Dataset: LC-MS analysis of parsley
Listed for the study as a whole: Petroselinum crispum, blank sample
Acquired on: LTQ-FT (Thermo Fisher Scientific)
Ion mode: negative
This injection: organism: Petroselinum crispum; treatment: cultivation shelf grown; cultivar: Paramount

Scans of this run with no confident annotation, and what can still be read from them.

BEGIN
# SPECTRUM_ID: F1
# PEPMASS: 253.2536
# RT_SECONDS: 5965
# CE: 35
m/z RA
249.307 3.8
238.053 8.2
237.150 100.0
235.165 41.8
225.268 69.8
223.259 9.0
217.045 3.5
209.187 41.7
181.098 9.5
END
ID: Tentative composition C17H33O-. Another ion of the same compound would help confirm this. Some main peaks are unassigned, so the spectrum may be mixed.

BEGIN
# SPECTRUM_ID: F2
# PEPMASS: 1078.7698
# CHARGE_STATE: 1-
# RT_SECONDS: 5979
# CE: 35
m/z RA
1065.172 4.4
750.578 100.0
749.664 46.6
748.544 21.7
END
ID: Tentatively the lipid PS 53:5 (C59H106NO10P, [M+CH3COO]-).
Peak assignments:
- 749.664 = C47H89O6-
- 748.544 = C44H77O7P-•

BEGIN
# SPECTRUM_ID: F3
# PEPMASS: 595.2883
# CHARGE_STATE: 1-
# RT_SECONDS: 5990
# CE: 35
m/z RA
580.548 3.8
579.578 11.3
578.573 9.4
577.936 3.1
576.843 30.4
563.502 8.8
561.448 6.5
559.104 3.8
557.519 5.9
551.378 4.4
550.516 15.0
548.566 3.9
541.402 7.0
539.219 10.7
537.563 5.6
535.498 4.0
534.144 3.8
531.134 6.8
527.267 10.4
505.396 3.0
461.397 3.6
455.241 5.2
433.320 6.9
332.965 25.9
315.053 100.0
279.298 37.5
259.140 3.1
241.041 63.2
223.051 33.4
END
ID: Tentative composition C27H48O12P-.
